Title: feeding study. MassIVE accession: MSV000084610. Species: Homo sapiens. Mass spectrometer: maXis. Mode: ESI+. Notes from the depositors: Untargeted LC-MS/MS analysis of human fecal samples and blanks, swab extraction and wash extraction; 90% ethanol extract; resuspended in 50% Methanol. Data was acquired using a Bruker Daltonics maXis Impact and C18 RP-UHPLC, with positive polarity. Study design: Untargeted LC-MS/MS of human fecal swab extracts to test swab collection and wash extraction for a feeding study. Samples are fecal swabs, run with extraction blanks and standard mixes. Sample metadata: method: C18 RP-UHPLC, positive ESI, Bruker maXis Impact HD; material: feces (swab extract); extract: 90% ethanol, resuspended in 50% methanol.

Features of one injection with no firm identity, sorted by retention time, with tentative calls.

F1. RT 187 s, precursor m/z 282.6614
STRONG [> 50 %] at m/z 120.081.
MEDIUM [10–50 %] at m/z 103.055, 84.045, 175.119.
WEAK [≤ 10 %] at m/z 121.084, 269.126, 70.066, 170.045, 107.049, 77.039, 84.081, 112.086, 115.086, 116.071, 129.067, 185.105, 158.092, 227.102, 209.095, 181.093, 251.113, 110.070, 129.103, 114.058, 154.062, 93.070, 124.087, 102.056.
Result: By mass alone: 77.039 C6H5+, 70.066 C4H8N+. Formula: undetermined. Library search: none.

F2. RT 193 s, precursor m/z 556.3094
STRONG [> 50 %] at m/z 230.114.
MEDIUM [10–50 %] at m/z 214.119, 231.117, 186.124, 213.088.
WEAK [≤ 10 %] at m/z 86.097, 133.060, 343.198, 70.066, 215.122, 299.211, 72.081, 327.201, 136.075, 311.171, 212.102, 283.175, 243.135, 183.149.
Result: C24H42N7O8+; most likely C24H41N7O8 as [M+H]+. No structure assigned. This scan alone may not settle the call.
Assigned peaks: 70.066: C4H8N+; 72.081: C4H10N+; 86.097: C5H12N+; 133.060: C4H9N2O3+; 186.124: C8H16N3O2+; 214.119: C9H16N3O3+; 299.211: C19H27N2O+; 343.198: C15H27N4O5+

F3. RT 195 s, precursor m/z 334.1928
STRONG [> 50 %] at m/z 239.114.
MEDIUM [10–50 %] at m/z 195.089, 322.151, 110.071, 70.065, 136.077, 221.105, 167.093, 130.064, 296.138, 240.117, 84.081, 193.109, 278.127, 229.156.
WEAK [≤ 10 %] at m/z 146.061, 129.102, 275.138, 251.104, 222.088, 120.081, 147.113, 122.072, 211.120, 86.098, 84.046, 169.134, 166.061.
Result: By mass alone: 136.077 C8H10NO+, 120.081 C8H10N+, 110.071 C5H8N3+, 84.081 C5H10N+, 70.065 C4H8N+. Formula: undetermined. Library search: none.

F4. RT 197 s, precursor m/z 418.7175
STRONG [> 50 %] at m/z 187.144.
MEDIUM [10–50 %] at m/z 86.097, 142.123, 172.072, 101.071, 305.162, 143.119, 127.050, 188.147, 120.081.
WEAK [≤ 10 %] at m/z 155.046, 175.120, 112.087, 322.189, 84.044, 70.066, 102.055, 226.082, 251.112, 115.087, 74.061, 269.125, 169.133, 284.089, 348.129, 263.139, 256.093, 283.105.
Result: By mass alone: 143.119 C7H15N2O+, 120.081 C8H10N+, 115.087 C5H11N2O+, 102.055 C4H8NO2+, 101.071 C4H9N2O+, 86.097 C5H12N+, 84.044 C4H6NO+, 74.061 C3H8NO+, 70.066 C4H8N+. Formula: undetermined. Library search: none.

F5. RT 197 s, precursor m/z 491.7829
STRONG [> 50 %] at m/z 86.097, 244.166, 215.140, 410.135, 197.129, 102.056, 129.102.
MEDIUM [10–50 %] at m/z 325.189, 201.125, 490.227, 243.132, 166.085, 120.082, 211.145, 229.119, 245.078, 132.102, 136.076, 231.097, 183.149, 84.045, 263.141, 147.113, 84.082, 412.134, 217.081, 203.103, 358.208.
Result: By mass alone: 120.082 C8H10N+, 102.056 C4H8NO2+, 86.097 C5H12N+, 84.082 C5H10N+, 84.045 C4H6NO+. Formula: undetermined. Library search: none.

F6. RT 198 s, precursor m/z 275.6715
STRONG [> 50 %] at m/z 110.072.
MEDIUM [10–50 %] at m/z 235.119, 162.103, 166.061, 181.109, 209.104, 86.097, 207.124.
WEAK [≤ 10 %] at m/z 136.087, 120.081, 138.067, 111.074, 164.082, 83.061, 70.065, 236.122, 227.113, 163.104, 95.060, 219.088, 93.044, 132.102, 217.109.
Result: Formula: undetermined. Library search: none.

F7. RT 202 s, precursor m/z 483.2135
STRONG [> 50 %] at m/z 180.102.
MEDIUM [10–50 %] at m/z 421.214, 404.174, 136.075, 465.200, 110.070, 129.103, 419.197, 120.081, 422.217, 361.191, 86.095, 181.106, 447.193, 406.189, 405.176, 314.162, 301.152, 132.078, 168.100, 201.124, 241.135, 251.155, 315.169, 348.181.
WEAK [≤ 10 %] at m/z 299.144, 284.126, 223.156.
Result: C26H31N2O7+; most likely C26H30N2O7 as [M+H]+. No structure assigned.
Assigned peaks: 86.095: C5H12N+; 120.081: C8H10N+; 129.103: C6H13N2O+; 136.075: C8H10NO+; 180.102: C10H14NO2+; 201.124: C9H17N2O3+; 241.135: C15H17N2O+; 251.155: C17H19N2+; 299.144: C22H19O+; 301.152: C14H23NO6+•; 315.169: C18H23N2O3+; 348.181: C19H26NO5+; 361.191: C23H25N2O2+; 404.174: C24H24N2O4+•; 406.189: C24H26N2O4+•; 419.197: C25H27N2O4+ (loss of CH2O2 + H2O); 421.214: C25H29N2O4+ (loss of CH2O3); 447.193: C26H27N2O5+ (loss of 2 H2O); 465.200: C26H29N2O6+ (loss of H2O)

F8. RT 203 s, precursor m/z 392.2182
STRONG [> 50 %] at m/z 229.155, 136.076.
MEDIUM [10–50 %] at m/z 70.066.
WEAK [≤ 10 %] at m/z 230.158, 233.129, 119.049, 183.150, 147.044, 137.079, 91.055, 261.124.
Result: Tentatively Tyr-Pro-Ile, CCC(C)C(NC(=O)C1CCCN1C(=O)C(N)Cc1ccc(O)cc1)C(=O)O or a related isomer (C20H29N3O5, [M+H]+).
Structure candidates for C20H29N3O5 [M+H]+, most likely first: Tyr-Pro-Ile, CCC(C)C(NC(=O)C1CCCN1C(=O)C(N)Cc1ccc(O)cc1)C(=O)O 0.11; other 0.89
Assigned peaks: 70.066: C4H8N+; 91.055: C7H7+; 119.049: C8H7O+; 136.076: C8H10NO+; 147.044: C9H7O2+; 183.150: C10H19N2O+; 229.155: C11H21N2O3+; 233.129: C13H17N2O2+
